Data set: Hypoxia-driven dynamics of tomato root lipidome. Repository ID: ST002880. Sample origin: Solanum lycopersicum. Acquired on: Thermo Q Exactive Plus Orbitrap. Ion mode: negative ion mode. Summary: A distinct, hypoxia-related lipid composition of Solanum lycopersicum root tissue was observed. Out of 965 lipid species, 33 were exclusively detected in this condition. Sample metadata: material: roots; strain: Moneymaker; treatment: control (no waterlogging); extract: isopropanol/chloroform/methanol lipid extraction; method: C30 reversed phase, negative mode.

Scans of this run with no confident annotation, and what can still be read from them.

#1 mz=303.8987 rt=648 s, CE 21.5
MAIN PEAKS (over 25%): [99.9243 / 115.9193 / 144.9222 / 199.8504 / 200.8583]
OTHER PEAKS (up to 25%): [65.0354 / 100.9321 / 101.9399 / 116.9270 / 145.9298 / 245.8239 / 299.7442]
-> Likely inorganic or metal-containing ion. (p = 0.80)

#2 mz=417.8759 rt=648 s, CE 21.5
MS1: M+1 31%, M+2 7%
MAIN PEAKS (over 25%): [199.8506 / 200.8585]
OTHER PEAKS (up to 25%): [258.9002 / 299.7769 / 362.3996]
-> Likely inorganic or metal-containing ion. (p = 0.80)

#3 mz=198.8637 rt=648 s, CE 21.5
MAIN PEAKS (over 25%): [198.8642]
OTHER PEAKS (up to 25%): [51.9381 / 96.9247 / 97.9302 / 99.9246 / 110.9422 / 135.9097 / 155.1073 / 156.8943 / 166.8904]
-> Likely inorganic or metal-containing ion. (p = 0.80)

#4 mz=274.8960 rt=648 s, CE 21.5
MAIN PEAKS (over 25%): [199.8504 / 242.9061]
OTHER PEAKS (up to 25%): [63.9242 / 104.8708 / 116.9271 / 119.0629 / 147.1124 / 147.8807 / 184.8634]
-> Likely inorganic or metal-containing ion. (p = 0.80)

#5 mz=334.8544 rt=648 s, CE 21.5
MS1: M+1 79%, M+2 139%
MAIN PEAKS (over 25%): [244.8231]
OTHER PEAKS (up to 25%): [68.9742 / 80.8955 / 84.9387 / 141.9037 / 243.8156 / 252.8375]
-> Likely inorganic or metal-containing ion. (p = 0.80)

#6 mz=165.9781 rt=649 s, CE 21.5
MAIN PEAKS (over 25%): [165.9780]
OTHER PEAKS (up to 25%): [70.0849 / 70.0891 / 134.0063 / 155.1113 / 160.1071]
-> Likely inorganic or metal-containing ion. A better scan would help confirm this. (p = 0.78)

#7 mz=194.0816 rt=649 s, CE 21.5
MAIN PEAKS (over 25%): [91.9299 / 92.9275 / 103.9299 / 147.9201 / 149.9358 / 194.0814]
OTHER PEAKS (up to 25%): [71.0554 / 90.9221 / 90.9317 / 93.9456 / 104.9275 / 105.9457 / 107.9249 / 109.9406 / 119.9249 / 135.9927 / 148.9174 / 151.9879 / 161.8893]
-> Likely inorganic or metal-containing ion. (p = 0.80) The spectrum may be mixed.

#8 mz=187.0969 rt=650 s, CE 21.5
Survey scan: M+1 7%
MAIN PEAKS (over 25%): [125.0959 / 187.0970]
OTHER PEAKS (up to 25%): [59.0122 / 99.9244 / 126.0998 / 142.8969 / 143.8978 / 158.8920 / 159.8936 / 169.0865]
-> Likely inorganic or metal-containing ion. A better scan would help confirm this. (p = 0.78)
